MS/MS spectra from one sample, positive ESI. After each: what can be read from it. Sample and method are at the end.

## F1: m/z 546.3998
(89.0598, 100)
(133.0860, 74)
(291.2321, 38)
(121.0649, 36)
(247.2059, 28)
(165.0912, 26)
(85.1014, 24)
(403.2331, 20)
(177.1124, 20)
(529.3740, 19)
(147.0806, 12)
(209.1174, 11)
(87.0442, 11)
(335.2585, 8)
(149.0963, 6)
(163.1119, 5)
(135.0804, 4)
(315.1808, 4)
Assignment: [M+NH4]+ of C29H52O8; a weak lead is CCCCCCCCCc1ccc(OCCOCCOCCOCCOCCOCCOCCO)cc1 or something close to it. Likely class: Benzene and substituted derivatives. Estimated probability 0.52. Eluted at 645 s.
Chance of each structure for C29H52O8 [M+NH4]+: 22% CCCCCCCCCc1ccc(OCCOCCOCCOCCOCCOCCOCCO)cc1; 18% CCCCCCC(C)(C)c1ccc(OCCOCCOCCOCCOCCOCCOCCO)cc1; 60% none of these
Assigned peaks: 85.1014 = C6H13+; 87.0442 = C4H7O2+; 121.0649 = C8H9O+; 135.0804 = C9H11O+; 147.0806 = C10H11O+; 149.0963 = C10H13O+; 163.1119 = C11H15O+; 165.0912 = C10H13O2+; 209.1174 = C12H17O3+; 247.2059 = C17H27O+; 291.2321 = C19H31O2+; 403.2331 = C20H35O8+; 529.3740 = C29H53O8+ loss of NH3

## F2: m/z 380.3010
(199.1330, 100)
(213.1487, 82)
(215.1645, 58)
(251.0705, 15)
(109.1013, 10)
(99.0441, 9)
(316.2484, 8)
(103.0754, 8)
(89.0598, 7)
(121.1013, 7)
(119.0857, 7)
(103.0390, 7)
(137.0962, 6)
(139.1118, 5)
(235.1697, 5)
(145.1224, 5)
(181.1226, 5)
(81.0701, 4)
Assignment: Ion C19H42NO6+, likely [M+NH4]+ of C19H38O6; structure open. Much of the strong signal is not assigned to this ion. Eluted at 632 s.

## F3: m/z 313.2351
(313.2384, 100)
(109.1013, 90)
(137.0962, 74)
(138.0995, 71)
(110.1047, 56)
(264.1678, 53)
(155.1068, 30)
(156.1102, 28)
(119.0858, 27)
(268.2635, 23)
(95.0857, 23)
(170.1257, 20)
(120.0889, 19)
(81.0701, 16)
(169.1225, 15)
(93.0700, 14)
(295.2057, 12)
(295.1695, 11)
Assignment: By mass alone: 109.1013 C8H13+, 95.0857 C7H11+, 93.0700 C7H9+, 81.0701 C6H9+. Eluted at 628 s.

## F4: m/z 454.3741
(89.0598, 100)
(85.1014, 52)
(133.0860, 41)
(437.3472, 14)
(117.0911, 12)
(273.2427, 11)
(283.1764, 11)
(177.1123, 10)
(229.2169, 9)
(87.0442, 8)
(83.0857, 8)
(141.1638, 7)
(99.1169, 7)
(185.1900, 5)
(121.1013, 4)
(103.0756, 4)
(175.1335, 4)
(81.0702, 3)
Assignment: [M+NH4]+ of C23H48O7; a weak lead is CCCCCCCCCCCOCCOCCOCCOCCOCCOCCO or something close to it. Likely class: Organooxygen compounds. Estimated probability 0.51. Eluted at 636 s.
Assigned peaks: 83.0857 = C6H11+; 85.1014 = C6H13+; 87.0442 = C4H7O2+; 89.0598 = C4H9O2+; 99.1169 = C7H15+; 117.0911 = C6H13O2+; 133.0860 = C6H13O3+; 141.1638 = C10H21+; 177.1123 = C8H17O4+; 185.1900 = C12H25O+; 229.2169 = C14H29O2+; 283.1764 = C12H27O7+; 437.3472 = C23H49O7+ loss of NH3

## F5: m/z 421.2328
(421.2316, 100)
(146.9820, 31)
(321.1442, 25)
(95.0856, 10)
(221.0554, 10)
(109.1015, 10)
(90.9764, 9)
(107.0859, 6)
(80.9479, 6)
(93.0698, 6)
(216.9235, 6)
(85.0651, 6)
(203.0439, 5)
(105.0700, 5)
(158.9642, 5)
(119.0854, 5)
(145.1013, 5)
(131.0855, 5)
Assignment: Likely Tri(butoxyethyl)phosphate, CCCCOCCOP(=O)(OCCOCCCC)OCCOCCCC (C18H39O7P, [M+Na]+). Likely class: Organic phosphoric acids and derivatives. Estimated probability 0.78. Eluted at 632 s.
Chance of each structure for C18H39O7P [M+Na]+: 78% Tri(butoxyethyl)phosphate, CCCCOCCOP(=O)(OCCOCCCC)OCCOCCCC; 7% tris[2-(2-methylpropoxy)ethyl] phosphate, CC(C)COCCOP(=O)(OCCOCC(C)C)OCCOCC(C)C; 15% none of these
Assigned peaks: 85.0651 = C5H9O+; 93.0698 = C7H9+; 95.0856 = C7H11+; 105.0700 = C8H9+; 107.0859 = C8H11+; 109.1015 = C8H13+; 119.0854 = C9H11+; 131.0855 = C10H11+; 145.1013 = C11H13+; 146.9820 = C2H5NaO4P+; 203.0439 = C6H13NaO4P+; 221.0554 = C6H15NaO5P+; 321.1442 = C12H27NaO6P+; 421.2316 = C18H39NaO7P+ (precursor)

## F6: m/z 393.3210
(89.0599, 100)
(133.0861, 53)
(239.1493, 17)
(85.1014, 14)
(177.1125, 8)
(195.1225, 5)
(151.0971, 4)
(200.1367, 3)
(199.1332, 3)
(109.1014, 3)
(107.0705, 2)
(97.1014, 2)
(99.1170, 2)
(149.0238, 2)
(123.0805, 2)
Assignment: [M+H]+ of C21H44O6; a weak lead is 2-[2-[2-[2-(2-undecoxyethoxy)ethoxy]ethoxy]ethoxy]ethanol, CCCCCCCCCCCOCCOCCOCCOCCOCCO or something close to it. Likely class: Organooxygen compounds. Estimated probability 0.51. Eluted at 645 s.
Chance of each structure for C21H44O6 [M+H]+: 51% 2-[2-[2-[2-(2-undecoxyethoxy)ethoxy]ethoxy]ethoxy]ethanol, CCCCCCCCCCCOCCOCCOCCOCCOCCO; 4% CCCCCCCCC(C)COCCOCCOCCOCCOCCO; 3% CCCCCCCC(C)CCOCCOCCOCCOCCOCCO; 3% CCCCCCC(C)CCCOCCOCCOCCOCCOCCO; 39% none of these
Assigned peaks: 85.1014 = C6H13+; 195.1225 = C8H19O5+; 239.1493 = C10H23O6+

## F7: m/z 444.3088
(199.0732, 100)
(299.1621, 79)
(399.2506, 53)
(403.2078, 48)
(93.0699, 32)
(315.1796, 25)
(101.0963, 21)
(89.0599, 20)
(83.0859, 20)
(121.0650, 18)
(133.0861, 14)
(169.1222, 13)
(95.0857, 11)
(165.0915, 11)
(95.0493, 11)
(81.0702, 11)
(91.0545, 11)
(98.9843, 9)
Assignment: Ion C20H47NO7P+, likely [M+NH4]+ of C20H43O7P; structure open. This scan alone may not settle the call. Estimated probability 0.79. Eluted at 631 s.
Assigned peaks: 81.0702 = C6H9+; 83.0859 = C6H11+; 89.0599 = C4H9O2+; 91.0545 = C7H7+; 93.0699 = C7H9+; 95.0493 = C6H7O+; 95.0857 = C7H11+; 98.9843 = H4O4P+; 101.0963 = C6H13O+; 121.0650 = C8H9O+; 133.0861 = C6H13O3+; 165.0915 = C10H13O2+; 169.1222 = C10H17O2+; 199.0732 = C6H16O5P+; 299.1621 = C12H28O6P+; 399.2506 = C18H40O7P+ loss of C2H7N

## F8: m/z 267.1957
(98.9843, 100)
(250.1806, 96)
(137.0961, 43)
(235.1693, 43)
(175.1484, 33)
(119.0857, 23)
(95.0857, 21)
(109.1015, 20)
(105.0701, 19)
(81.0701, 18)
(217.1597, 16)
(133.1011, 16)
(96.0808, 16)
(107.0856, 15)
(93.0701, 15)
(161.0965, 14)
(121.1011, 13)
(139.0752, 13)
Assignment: The ion is C16H27O3+. Estimated probability 0.98. Eluted at 635 s.
Chance of each structure for C16H26O3 [M+H]+: 31% COC(=O)C=C(C)CCC=C(C)CCC1OC1(C)C; 8% COC1C(=O)CCC(C=O)C1C(C)=CCCC(C)C; 8% COC(=O)C=C(C)CC(O)C=C(C)CCC=C(C)C; 53% none of these
Assigned peaks: 81.0701 = C6H9+; 93.0701 = C7H9+; 95.0857 = C7H11+; 105.0701 = C8H9+; 107.0856 = C8H11+; 109.1015 = C8H13+; 119.0857 = C9H11+; 121.1011 = C9H13+; 133.1011 = C10H13+; 137.0961 = C9H13O+; 139.0752 = C8H11O2+; 175.1484 = C13H19+ loss of C3H8O3; 217.1597 = C15H21O+ loss of CH6O2; 235.1693 = C15H23O2+ loss of CH4O

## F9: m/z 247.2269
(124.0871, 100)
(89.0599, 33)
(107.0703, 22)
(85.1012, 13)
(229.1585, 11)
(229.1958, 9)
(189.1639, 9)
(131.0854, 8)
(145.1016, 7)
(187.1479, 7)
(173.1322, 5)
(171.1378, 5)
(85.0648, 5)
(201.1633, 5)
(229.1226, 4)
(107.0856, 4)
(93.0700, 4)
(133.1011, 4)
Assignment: Ion C14H31O3+, likely [M+H]+ of C14H30O3; structure open. Eluted at 628 s.

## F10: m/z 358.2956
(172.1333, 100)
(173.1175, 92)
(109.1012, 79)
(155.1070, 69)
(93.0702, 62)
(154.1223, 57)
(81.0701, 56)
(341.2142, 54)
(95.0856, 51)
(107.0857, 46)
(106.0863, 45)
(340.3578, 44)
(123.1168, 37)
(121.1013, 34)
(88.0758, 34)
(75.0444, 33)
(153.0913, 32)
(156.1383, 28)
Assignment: Best ion formula, uncertain: C20H40NO4+. Estimated probability 0.73. Eluted at 635 s.
Assigned peaks: 75.0444 = C3H7O2+; 81.0701 = C6H9+; 88.0758 = C4H10NO+; 93.0702 = C7H9+; 95.0856 = C7H11+; 106.0863 = C4H12NO2+; 107.0857 = C8H11+; 109.1012 = C8H13+; 121.1013 = C9H13+; 123.1168 = C9H15+; 153.0913 = C9H13O2+; 154.1223 = C9H16NO+; 155.1070 = C9H15O2+; 156.1383 = C9H18NO+; 172.1333 = C9H18NO2+; 173.1175 = C9H17O3+

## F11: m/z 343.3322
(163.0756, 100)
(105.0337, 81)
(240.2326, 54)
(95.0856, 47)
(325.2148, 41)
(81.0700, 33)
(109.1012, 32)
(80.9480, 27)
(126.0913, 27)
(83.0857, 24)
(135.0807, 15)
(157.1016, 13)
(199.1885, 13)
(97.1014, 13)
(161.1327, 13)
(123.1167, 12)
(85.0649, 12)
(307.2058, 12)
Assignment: Ranked ion formulas (unconfirmed): C20H43N2O2+ (82% of fragment height). If right, neutral C20H42N2O2, [M+H]+. If C20H43N2O2+: main product ions: 240.2326 C15H30NO+, 161.1327 C12H17+, 135.0807 C9H11O+, 126.0913 C7H12NO+, 123.1167 C9H15+, 109.1012 C8H13+, 97.1014 C7H13+, 95.0856 C7H11+, 85.0649 C5H9O+, 83.0857 C6H11+, 81.0700 C6H9+. Eluted at 637 s.

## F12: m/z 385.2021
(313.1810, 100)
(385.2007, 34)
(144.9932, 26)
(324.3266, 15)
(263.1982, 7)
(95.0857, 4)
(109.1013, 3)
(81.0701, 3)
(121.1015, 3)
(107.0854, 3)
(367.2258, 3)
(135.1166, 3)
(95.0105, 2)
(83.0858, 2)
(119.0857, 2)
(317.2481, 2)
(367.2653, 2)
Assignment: Best ion formula, uncertain: C18H34NaO5S+. Estimated probability 0.71. Eluted at 633 s.
Chance of each structure for C18H34O5S [M+Na]+: 13% CCCCCCCCCCCCOC(=O)CCS(=O)CCC(=O)O (in silico); 87% none of these
Assigned peaks: 95.0857 = C7H11+; 144.9932 = C3H6NaO3S+; 263.1982 = C15H28NaO2+; 313.1810 = C15H30NaO3S+ loss of C3H4O2; 385.2007 = C18H34NaO5S+ (precursor)

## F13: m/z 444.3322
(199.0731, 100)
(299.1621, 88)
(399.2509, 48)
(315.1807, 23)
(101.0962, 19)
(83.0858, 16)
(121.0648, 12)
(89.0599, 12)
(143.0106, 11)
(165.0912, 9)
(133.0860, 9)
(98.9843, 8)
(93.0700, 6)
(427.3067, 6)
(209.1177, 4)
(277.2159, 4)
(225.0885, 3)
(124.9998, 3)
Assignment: Ion C24H46NO6+, likely [M+NH4]+ of C24H42O6; structure open. Much of the strong signal is not assigned to this ion. Eluted at 631 s.

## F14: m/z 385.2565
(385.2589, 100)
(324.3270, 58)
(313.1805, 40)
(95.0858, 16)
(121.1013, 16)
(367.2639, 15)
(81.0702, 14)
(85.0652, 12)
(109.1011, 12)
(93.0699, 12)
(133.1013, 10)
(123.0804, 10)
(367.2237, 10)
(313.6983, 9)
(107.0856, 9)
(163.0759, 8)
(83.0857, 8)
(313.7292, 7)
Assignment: By mass alone: 133.1013 C10H13+, 123.0804 C8H11O+, 121.1013 C9H13+, 109.1011 C8H13+, 107.0856 C8H11+, 95.0858 C7H11+, 93.0699 C7H9+, 85.0652 C5H9O+, 83.0857 C6H11+, 81.0702 C6H9+. Eluted at 635 s.

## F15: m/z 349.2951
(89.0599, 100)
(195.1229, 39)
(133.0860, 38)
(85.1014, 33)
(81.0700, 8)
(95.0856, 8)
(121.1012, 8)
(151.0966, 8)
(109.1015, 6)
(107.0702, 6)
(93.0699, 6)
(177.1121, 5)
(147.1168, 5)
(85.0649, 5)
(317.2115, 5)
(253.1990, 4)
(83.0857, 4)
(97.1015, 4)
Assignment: [M+H]+ of C19H40O5; a weak lead is 2-[2-[2-(2-undecoxyethoxy)ethoxy]ethoxy]ethanol, CCCCCCCCCCCOCCOCCOCCOCCO or something close to it. Likely class: Organooxygen compounds. Estimated probability 0.53. Eluted at 638 s.
Chance of each structure for C19H40O5 [M+H]+: 53% 2-[2-[2-(2-undecoxyethoxy)ethoxy]ethoxy]ethanol, CCCCCCCCCCCOCCOCCOCCOCCO; 5% 2-[2-[2-[2-(3-methyldecoxy)ethoxy]ethoxy]ethoxy]ethanol, CCCCCCCC(C)CCOCCOCCOCCOCCO; 42% none of these
Assigned peaks: 81.0700 = C6H9+; 83.0857 = C6H11+; 85.0649 = C5H9O+; 85.1014 = C6H13+; 93.0699 = C7H9+; 95.0856 = C7H11+; 107.0702 = C4H11O3+; 109.1015 = C8H13+; 121.1012 = C9H13+; 147.1168 = C11H15+; 151.0966 = C6H15O4+; 195.1229 = C8H19O5+

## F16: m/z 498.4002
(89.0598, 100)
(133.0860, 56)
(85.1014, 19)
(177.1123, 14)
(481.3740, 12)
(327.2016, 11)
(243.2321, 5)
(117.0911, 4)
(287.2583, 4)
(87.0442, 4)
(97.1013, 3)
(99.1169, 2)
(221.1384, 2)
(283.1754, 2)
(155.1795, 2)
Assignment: [M+NH4]+ of C25H52O8; a weak lead is CCCCCCCCCCCOCCOCCOCCOCCOCCOCCOCCO or something close to it. Likely class: Organooxygen compounds. Estimated probability 0.56. Eluted at 641 s.
Chance of each structure for C25H52O8 [M+NH4]+: 56% CCCCCCCCCCCOCCOCCOCCOCCOCCOCCOCCO; 44% none of these
Assigned peaks: 85.1014 = C6H13+; 89.0598 = C4H9O2+; 117.0911 = C6H13O2+; 133.0860 = C6H13O3+; 177.1123 = C8H17O4+; 243.2321 = C15H31O2+; 327.2016 = C14H31O8+; 481.3740 = C25H53O8+ loss of NH3

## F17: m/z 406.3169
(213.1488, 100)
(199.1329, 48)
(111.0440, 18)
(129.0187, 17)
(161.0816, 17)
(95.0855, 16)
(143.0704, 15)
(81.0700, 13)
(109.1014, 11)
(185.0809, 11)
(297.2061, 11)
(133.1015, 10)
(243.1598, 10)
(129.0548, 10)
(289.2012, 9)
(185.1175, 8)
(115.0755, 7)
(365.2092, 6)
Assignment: Ion C21H44NO6+, likely [M+NH4]+ of C21H40O6; structure open. Estimated probability 0.71. Eluted at 639 s.
Assigned peaks: 81.0700 = C6H9+; 95.0855 = C7H11+; 109.1014 = C8H13+; 111.0440 = C6H7O2+; 115.0755 = C6H11O2+; 129.0187 = C5H5O4+; 129.0548 = C6H9O3+; 133.1015 = C10H13+; 143.0704 = C7H11O3+; 161.0816 = C7H13O4+; 185.0809 = C9H13O4+; 185.1175 = C10H17O3+; 199.1329 = C11H19O3+; 213.1488 = C12H21O3+; 289.2012 = C15H29O5+

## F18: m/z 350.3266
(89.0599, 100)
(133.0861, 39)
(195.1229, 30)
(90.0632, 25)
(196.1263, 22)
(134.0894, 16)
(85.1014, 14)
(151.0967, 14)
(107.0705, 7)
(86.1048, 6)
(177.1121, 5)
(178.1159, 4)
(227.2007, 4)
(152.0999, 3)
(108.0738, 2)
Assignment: Ion C19H44NO4+, likely [M+NH4]+ of C19H40O4; structure open. Likely class: Organooxygen compounds. Estimated probability 0.85. Eluted at 642 s.
Chance of each structure for C19H40O4 [M+NH4]+: 45% 2-[2-(2-tridecoxyethoxy)ethoxy]ethanol, CCCCCCCCCCCCCOCCOCCOCCO; 55% none of these
Assigned peaks: 85.1014 = C6H13+; 107.0705 = C4H11O3+; 151.0967 = C6H15O4+

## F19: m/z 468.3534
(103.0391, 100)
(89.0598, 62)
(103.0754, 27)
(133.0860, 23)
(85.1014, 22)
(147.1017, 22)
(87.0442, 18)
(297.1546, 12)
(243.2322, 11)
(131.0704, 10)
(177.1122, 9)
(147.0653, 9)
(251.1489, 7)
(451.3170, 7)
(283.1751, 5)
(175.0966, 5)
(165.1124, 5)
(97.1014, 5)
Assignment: [M+NH4]+ of C23H46O8; a weak lead is CCCCCCCCCCCOCCOCCOCCOCCOCCOCC(=O)O or something close to it. Estimated probability 0.55. Eluted at 641 s.
Chance of each structure for C23H46O8 [M+NH4]+: 55% CCCCCCCCCCCOCCOCCOCCOCCOCCOCC(=O)O; 45% none of these
Assigned peaks: 85.1014 = C6H13+; 87.0442 = C4H7O2+; 89.0598 = C4H9O2+; 97.1014 = C7H13+; 103.0391 = C4H7O3+; 103.0754 = C5H11O2+; 131.0704 = C6H11O3+; 133.0860 = C6H13O3+; 147.0653 = C6H11O4+; 147.1017 = C7H15O3+; 165.1124 = C7H17O4+; 175.0966 = C8H15O4+; 177.1122 = C8H17O4+; 243.2322 = C15H31O2+; 251.1489 = C11H23O6+; 283.1751 = C12H27O7+; 297.1546 = C12H25O8+

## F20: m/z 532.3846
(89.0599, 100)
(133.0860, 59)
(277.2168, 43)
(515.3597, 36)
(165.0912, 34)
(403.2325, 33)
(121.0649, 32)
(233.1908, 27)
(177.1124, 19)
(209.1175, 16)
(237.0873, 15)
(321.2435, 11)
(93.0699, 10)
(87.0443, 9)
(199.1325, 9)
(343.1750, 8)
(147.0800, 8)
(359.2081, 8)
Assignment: Likely CC(C)(C)CC(C)(C)c1ccc(OCCOCCOCCOCCOCCOCCOCCO)cc1 (C28H50O8, [M+NH4]+). Likely class: Benzene and substituted derivatives. Estimated probability 0.76. Eluted at 629 s.
Chance of each structure for C28H50O8 [M+NH4]+: 76% CC(C)(C)CC(C)(C)c1ccc(OCCOCCOCCOCCOCCOCCOCCO)cc1; 24% none of these
Assigned peaks: 87.0443 = C4H7O2+; 93.0699 = C7H9+; 121.0649 = C8H9O+; 147.0800 = C10H11O+; 165.0912 = C10H13O2+; 199.1325 = C11H19O3+; 209.1175 = C12H17O3+; 233.1908 = C16H25O+ from *CCOc1ccc(C(C)(C)CC(C)(C)C)cc1; 277.2168 = C18H29O2+ from *CCOCCOc1ccc(C(C)(C)CC(C)(C)C)cc1; 403.2325 = C20H35O8+ from *c1ccc(OCCOCCOCCOCCOCCOCCOCCO)cc1; 515.3597 = C28H51O8+ loss of NH3

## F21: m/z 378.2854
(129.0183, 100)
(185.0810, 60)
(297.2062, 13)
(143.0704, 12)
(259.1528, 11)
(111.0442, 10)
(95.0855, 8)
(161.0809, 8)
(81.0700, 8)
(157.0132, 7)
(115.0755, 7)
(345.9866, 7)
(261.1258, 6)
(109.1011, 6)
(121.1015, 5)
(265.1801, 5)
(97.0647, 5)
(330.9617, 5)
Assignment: Ion C19H40NO6+, likely [M+NH4]+ of C19H36O6; structure open. Estimated probability 0.89. Eluted at 640 s.
Assigned peaks: 81.0700 = C6H9+; 95.0855 = C7H11+; 97.0647 = C6H9O+; 109.1011 = C8H13+; 111.0442 = C6H7O2+; 115.0755 = C6H11O2+; 121.1015 = C9H13+; 129.0183 = C5H5O4+; 143.0704 = C7H11O3+; 161.0809 = C7H13O4+; 185.0810 = C9H13O4+; 265.1801 = C16H25O3+; 297.2062 = C17H29O4+ loss of C2H11NO2

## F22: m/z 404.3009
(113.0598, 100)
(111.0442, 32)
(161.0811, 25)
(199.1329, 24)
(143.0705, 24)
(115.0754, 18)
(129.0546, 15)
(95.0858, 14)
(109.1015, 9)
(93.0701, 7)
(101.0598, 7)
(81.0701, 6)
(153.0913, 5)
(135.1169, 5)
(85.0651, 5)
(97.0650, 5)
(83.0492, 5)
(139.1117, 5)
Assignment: Ion C21H42NO6+, likely [M+NH4]+ of C21H38O6; structure open. Estimated probability 0.90. Eluted at 640 s.
Assigned peaks: 81.0701 = C6H9+; 83.0492 = C5H7O+; 85.0651 = C5H9O+; 93.0701 = C7H9+; 95.0858 = C7H11+; 97.0650 = C6H9O+; 101.0598 = C5H9O2+; 109.1015 = C8H13+; 111.0442 = C6H7O2+; 113.0598 = C6H9O2+; 115.0754 = C6H11O2+; 129.0546 = C6H9O3+; 135.1169 = C10H15+; 139.1117 = C9H15O+; 143.0705 = C7H11O3+; 153.0913 = C9H13O2+; 161.0811 = C7H13O4+; 199.1329 = C11H19O3+

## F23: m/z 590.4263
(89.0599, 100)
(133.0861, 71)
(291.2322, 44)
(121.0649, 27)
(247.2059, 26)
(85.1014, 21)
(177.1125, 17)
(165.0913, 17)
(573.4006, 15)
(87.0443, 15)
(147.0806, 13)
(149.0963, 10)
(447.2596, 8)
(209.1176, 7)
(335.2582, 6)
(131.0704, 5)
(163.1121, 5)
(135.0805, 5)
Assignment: [M+NH4]+ of C31H56O9; a weak lead is CCCCCCCCCc1ccc(OCCOCCOCCOCCOCCOCCOCCOCCO)cc1 or something close to it. Likely class: Phenol ethers. Estimated probability 0.52. Eluted at 645 s.
Chance of each structure for C31H56O9 [M+NH4]+: 30% CCCCCCCCCc1ccc(OCCOCCOCCOCCOCCOCCOCCOCCO)cc1; 20% CCCCCCC(C)(C)c1ccc(OCCOCCOCCOCCOCCOCCOCCOCCO)cc1; 50% none of these
Assigned peaks: 85.1014 = C6H13+; 87.0443 = C4H7O2+; 121.0649 = C8H9O+; 131.0704 = C6H11O3+; 135.0805 = C9H11O+; 147.0806 = C10H11O+; 149.0963 = C10H13O+; 163.1121 = C11H15O+; 165.0913 = C10H13O2+; 209.1176 = C12H17O3+; 247.2059 = C17H27O+; 291.2322 = C19H31O2+; 447.2596 = C22H39O9+; 573.4006 = C31H57O9+ loss of NH3

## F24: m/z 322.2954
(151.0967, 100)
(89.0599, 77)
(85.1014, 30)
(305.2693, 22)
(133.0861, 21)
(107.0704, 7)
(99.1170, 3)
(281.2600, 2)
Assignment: [M+NH4]+ of C17H36O4; a weak lead is 2-[2-(2-undecoxyethoxy)ethoxy]ethanol, CCCCCCCCCCCOCCOCCOCCO or something close to it. Likely class: Organooxygen compounds. Estimated probability 0.69. Eluted at 638 s.
Chance of each structure for C17H36O4 [M+NH4]+: 69% 2-[2-(2-undecoxyethoxy)ethoxy]ethanol, CCCCCCCCCCCOCCOCCOCCO; 7% 2-[2-[2-(9-methyldecoxy)ethoxy]ethoxy]ethanol, CC(C)CCCCCCCCOCCOCCOCCO; 24% none of these
Assigned peaks: 85.1014 = C6H13+; 107.0704 = C4H11O3+; 151.0967 = C6H15O4+; 305.2693 = C17H37O4+ loss of NH3

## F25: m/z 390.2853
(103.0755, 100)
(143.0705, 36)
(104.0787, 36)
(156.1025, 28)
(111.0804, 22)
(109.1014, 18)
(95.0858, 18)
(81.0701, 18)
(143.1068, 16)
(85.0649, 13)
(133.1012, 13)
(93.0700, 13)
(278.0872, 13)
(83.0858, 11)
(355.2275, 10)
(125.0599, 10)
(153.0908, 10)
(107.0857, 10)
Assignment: Best ion formula, uncertain: C20H40NO6+. Estimated probability 0.52. Eluted at 630 s.
Assigned peaks: 81.0701 = C6H9+; 83.0858 = C6H11+; 85.0649 = C5H9O+; 93.0700 = C7H9+; 95.0858 = C7H11+; 103.0755 = C5H11O2+; 107.0857 = C8H11+; 109.1014 = C8H13+; 111.0804 = C7H11O+; 125.0599 = C7H9O2+; 133.1012 = C10H13+; 143.0705 = C7H11O3+; 143.1068 = C8H15O2+; 153.0908 = C9H13O2+; 156.1025 = C8H14NO2+

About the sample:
Source given for the study: environmental samples
Instrument: Q Exactive
This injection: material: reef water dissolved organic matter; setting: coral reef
Title: Moorea2021 Diel PearlJam Recharge
MassIVE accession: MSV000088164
